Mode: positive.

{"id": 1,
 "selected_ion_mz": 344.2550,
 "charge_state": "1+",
 "peak_list": [[70.066,18,"C4H8N+"],[72.081,49,"C4H10N+"],[84.081,6,"C5H10N+"],[86.097,100,"C5H12N+"],[120.081,6,"C8H10N+"],[129.103,6,"C6H13N2O+"],[185.165,50,"C10H21N2O+"],[199.181,6,"C11H23N2O+"],[213.160,18,"C11H21N2O2+"],[245.187,5,"C12H25N2O3+"]]}
ID: Tentatively Val-Leu-Ile, CCC(C)C(NC(=O)C(CC(C)C)NC(=O)C(N)C(C)C)C(=O)O or a related isomer (C17H33N3O4, [M+H]+). Class: Polypeptides. Eluted at 2.9 min.
Structure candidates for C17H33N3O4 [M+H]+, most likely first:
- Val-Ile-Ile, CCC(C)C(NC(=O)C(NC(=O)C(N)C(C)C)C(C)CC)C(=O)O: 0.06
- Val-Ile-Leu, CCC(C)C(NC(=O)C(N)C(C)C)C(=O)NC(CC(C)C)C(=O)O: 0.04
- Val-Leu-Ile, CCC(C)C(NC(=O)C(CC(C)C)NC(=O)C(N)C(C)C)C(=O)O: 0.03
- not listed: 0.87

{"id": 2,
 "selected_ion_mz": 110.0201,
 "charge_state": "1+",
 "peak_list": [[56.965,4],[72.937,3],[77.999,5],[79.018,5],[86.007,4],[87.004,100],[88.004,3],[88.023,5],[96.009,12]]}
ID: Reads as magnesium adduct ion (MgC2H4N3O+). This scan alone may not settle the call. Eluted at 2.7 min.

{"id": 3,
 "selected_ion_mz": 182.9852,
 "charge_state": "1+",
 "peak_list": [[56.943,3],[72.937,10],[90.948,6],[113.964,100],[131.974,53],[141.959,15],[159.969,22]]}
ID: Reads as inorganic or metal-containing ion. Eluted at 2.7 min.

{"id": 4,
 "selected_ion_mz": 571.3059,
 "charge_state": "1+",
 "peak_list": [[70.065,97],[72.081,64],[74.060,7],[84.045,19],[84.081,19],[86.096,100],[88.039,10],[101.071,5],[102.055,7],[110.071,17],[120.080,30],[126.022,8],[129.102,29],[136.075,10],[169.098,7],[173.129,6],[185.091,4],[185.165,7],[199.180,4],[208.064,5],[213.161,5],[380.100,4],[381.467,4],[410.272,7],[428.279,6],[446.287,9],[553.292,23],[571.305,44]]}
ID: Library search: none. Formula: undetermined. Small ions: 173.129 C8H17N2O2+, 120.080 C8H10N+, 110.071 C5H8N3+, 102.055 C4H8NO2+, 88.039 C3H6NO2+, 86.096 C5H12N+, 84.081 C5H10N+, 84.045 C4H6NO+, 74.060 C3H8NO+, 72.081 C4H10N+, 70.065 C4H8N+. Eluted at 3.2 min.

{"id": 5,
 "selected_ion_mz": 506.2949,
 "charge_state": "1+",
 "peak_list": [[70.065,11,"C4H8N+"],[72.081,4,"C4H10N+"],[84.045,2,"C4H6NO+"],[84.081,4,"C5H10N+"],[86.097,14,"C5H12N+"],[102.055,2,"C4H8NO2+"],[110.071,1],[112.037,2,"C3H7NNaO2+"],[120.081,2,"C8H10N+"],[129.102,6,"C6H13N2O+"],[136.075,1],[209.091,2,"C8H14N2NaO3+"],[215.140,3,"C10H19N2O3+"],[233.126,3,"C11H18N2NaO2+"],[251.137,2,"C11H20N2NaO3+"],[276.168,6],[303.179,1],[304.163,4],[322.174,37],[323.177,3],[389.253,24,"C19H34N4NaO3+"],[390.255,3],[393.214,2],[417.247,3,"C20H34N4NaO4+"],[435.258,27,"C20H36N4NaO5+"],[436.262,4],[506.295,100,"C23H41N5NaO6+ precursor"]]}
ID: Best ion formula, uncertain: C23H41N5NaO6+. Eluted at 2.8 min.
Structure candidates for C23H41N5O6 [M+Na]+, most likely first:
- CC(C)CC(N)C(=O)N1CCCC1C(=O)NC(C)C(=O)NC(CC(C)C)C(=O)NC(C)C(=O)O (in silico): 0.04
- CCC(C)C(N)C(=O)N1CCCC1C(=O)NC(C)C(=O)NC(C(=O)NC(C)C(=O)O)C(C)CC (in silico): 0.03
- CCC(C)C(NC(=O)C(C)NC(=O)C1CCCN1C(=O)C(N)CC(C)C)C(=O)NC(C)C(=O)O (in silico): 0.03
- not listed: 0.90

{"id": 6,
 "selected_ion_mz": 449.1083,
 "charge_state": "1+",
 "peak_list": [[70.066,6],[86.097,7],[107.049,15,"C7H7O+"],[123.044,27,"C7H7O2+"],[151.039,8,"C8H7O3+"],[153.018,3],[179.034,18,"C9H7O4+"],[227.071,4],[255.065,9,"C15H11O4+"],[271.060,5,"C15H11O5+"],[272.063,10],[273.076,100,"C15H13O5+"],[274.079,7]]}
ID: Best ion formula, uncertain: C21H21O11+. Eluted at 3.0 min.

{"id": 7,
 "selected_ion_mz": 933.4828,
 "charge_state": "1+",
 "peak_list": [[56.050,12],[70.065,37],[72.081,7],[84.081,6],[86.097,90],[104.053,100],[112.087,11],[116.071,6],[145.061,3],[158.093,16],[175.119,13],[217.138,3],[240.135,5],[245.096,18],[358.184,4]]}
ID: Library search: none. Formula: undetermined. Small ions: 116.071 C5H10NO2+, 112.087 C5H10N3+, 86.097 C5H12N+, 84.081 C5H10N+, 72.081 C4H10N+, 70.065 C4H8N+, 56.050 C3H6N+. Eluted at 3.2 min.

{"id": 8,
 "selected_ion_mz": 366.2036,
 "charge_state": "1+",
 "peak_list": [[60.045,6,"C2H6NO+"],[70.065,13,"C4H8N+"],[72.081,6,"C4H10N+"],[84.081,7,"C5H10N+"],[86.097,48,"C5H12N+"],[87.056,9,"C3H7N2O+"],[110.071,3],[120.081,20,"C8H10N+"],[128.107,6,"C7H14NO+"],[136.076,7,"C8H10NO+"],[166.087,14,"C9H12NO2+"],[173.129,100,"C8H17N2O2+"],[174.132,4],[201.124,16,"C9H17N2O3+"]]}
ID: Tentatively Ser-Leu-Phe, CC(C)CC(NC(=O)C(N)CO)C(=O)NC(Cc1ccccc1)C(=O)O or a related isomer (C18H27N3O5, [M+H]+). Class: Polypeptides. Eluted at 3.0 min.
Structure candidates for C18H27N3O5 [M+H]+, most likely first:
- Ser-Leu-Phe, CC(C)CC(NC(=O)C(N)CO)C(=O)NC(Cc1ccccc1)C(=O)O: 0.26
- Ser-Ile-Phe, CCC(C)C(NC(=O)C(N)CO)C(=O)NC(Cc1ccccc1)C(=O)O: 0.07
- not listed: 0.67

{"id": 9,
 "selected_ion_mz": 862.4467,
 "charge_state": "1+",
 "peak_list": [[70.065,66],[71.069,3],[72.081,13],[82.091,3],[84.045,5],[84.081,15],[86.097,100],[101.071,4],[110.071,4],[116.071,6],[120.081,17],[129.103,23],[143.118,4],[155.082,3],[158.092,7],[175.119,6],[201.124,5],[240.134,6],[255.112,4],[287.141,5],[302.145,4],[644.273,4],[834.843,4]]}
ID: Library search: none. Formula: undetermined. Small ions: 158.092 C6H12N3O2+, 129.103 C6H13N2O+, 120.081 C8H10N+, 116.071 C5H10NO2+, 86.097 C5H12N+, 84.081 C5H10N+, 84.045 C4H6NO+, 72.081 C4H10N+, 70.065 C4H8N+. Eluted at 3.1 min.

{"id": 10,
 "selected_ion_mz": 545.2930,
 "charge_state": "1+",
 "peak_list": [[70.065,84,"C4H8N+"],[72.081,29,"C4H10N+"],[74.060,8,"C3H8NO+"],[84.045,19,"C4H6NO+"],[84.081,15,"C5H10N+"],[86.097,100,"C5H12N+"],[101.071,8,"C4H9N2O+"],[102.055,19,"C4H8NO2+"],[110.072,15,"C5H8N3+"],[120.081,12,"C8H10N+"],[127.050,23,"C5H7N2O2+"],[129.102,21,"C6H13N2O+"],[130.087,10,"C6H12NO2+"],[132.102,13,"C6H14NO2+"],[136.076,10,"C8H10NO+"],[155.045,31,"C6H7N2O3+"],[172.072,64,"C6H10N3O3+"],[185.093,9,"C8H13N2O3+"],[197.128,8,"C10H17N2O2+"],[199.181,10,"C11H23N2O+"],[215.140,8,"C10H19N2O3+"],[243.135,8],[284.087,21,"C11H14N3O6+"],[301.114,46,"C11H17N4O6+"],[351.168,7],[369.175,8],[397.173,10,"C17H25N4O7+"],[414.198,9,"C17H28N5O7+"]]}
ID: Likely formula C23H40N6O9 ([M+H]+, ion C23H41N6O9+). This scan alone may not settle the call. Eluted at 2.7 min.

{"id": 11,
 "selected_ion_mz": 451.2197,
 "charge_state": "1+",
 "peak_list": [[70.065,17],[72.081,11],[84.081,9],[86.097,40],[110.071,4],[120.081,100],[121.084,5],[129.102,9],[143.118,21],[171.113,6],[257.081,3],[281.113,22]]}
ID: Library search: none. Formula: undetermined. Small ions: 171.113 C8H15N2O2+, 143.118 C7H15N2O+, 129.102 C6H13N2O+, 120.081 C8H10N+, 86.097 C5H12N+, 84.081 C5H10N+, 72.081 C4H10N+, 70.065 C4H8N+. Eluted at 2.9 min.

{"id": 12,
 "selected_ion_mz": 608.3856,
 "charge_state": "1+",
 "peak_list": [[56.050,6],[60.045,5],[70.065,80],[72.081,39],[74.060,5],[84.045,15],[84.081,22],[86.097,60],[87.044,16,"C4H7O2+"],[89.060,100,"C4H9O2+"],[101.071,5],[102.055,3],[110.071,17],[116.070,4],[120.081,18],[129.102,18],[130.066,3],[131.071,3],[133.086,65,"C6H13O3+"],[136.076,16],[173.129,4],[177.112,12,"C8H17O4+"],[201.124,4],[447.347,5]]}
ID: Best ion formula, uncertain: C26H58NO14+. Eluted at 3.1 min.

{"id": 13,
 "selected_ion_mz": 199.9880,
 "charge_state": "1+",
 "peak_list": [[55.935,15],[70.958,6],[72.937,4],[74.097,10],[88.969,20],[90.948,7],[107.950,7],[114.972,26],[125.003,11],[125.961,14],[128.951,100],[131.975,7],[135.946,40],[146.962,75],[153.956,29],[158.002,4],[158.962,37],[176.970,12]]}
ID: Reads as inorganic or metal-containing ion. Eluted at 2.9 min.

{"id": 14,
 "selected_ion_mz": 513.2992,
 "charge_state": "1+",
 "peak_list": [[70.065,17,"C4H8N+"],[72.081,12,"C4H10N+"],[81.070,3,"C6H9+"],[84.081,4,"C5H10N+"],[86.097,28,"C5H12N+"],[110.071,4],[120.081,9,"C8H10N+"],[126.022,15,"C2H8NO3S+"],[129.102,4,"C6H13N2O+"],[136.076,8,"C8H10NO+"],[143.118,4,"C7H15N2O+"],[145.101,4,"C11H13+"],[147.117,4,"C11H15+"],[159.117,4,"C12H15+"],[171.114,4,"C8H15N2O2+"],[177.128,3,"C12H17O+"],[191.118,3,"C11H15N2O+"],[208.063,3,"C7H14NO4S+"],[284.197,3],[335.237,5],[352.264,5,"C24H34NO+"],[370.274,38,"C24H36NO2+"],[371.279,5],[388.285,23,"C24H38NO3+"],[389.289,3],[495.289,22,"C26H43N2O5S+"],[496.290,4],[513.300,100,"C26H45N2O6S+ precursor"]]}
ID: Best ion formula, uncertain: C26H45N2O6S+. Eluted at 3.2 min.

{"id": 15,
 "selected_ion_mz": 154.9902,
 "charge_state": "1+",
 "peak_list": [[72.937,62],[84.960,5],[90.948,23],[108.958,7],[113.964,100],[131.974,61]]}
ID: Reads as inorganic or metal-containing ion. Eluted at 3.1 min.

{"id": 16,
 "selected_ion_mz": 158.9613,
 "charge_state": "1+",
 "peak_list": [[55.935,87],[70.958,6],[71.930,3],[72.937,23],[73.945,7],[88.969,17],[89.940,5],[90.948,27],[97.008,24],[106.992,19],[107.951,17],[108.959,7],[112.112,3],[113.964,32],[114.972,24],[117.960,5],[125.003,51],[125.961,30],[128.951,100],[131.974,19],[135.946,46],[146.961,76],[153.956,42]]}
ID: Reads as inorganic or metal-containing ion. Eluted at 3.2 min.

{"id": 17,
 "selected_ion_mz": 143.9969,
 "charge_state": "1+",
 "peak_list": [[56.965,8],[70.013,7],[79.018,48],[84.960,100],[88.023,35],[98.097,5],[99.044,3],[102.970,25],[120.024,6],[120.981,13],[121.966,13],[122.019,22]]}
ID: Reads as inorganic or metal-containing ion. This scan alone may not settle the call. Eluted at 2.9 min.

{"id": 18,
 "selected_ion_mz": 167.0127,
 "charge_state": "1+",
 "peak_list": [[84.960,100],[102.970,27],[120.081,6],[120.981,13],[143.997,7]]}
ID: Reads as inorganic or metal-containing ion. Eluted at 2.8 min.

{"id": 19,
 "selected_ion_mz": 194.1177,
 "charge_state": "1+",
 "peak_list": [[58.066,15,"C3H8N+"],[89.060,3],[107.049,2,"C7H7O+"],[135.044,59,"C8H7O2+"],[194.118,100,"C11H16NO2+ precursor"]]}
ID: Tentatively (4-carboxyphenyl)methyl-trimethylazanium, C[N+](C)(C)Cc1ccc(C(=O)O)cc1 (C11H16NO2, [M]+). Eluted at 3.0 min.
Structure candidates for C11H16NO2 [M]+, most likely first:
- (4-carboxyphenyl)methyl-trimethylazanium, C[N+](C)(C)Cc1ccc(C(=O)O)cc1: 0.58
- (3-carboxyphenyl)methyl-trimethylazanium, C[N+](C)(C)Cc1cccc(C(=O)O)c1: 0.06
- not listed: 0.36
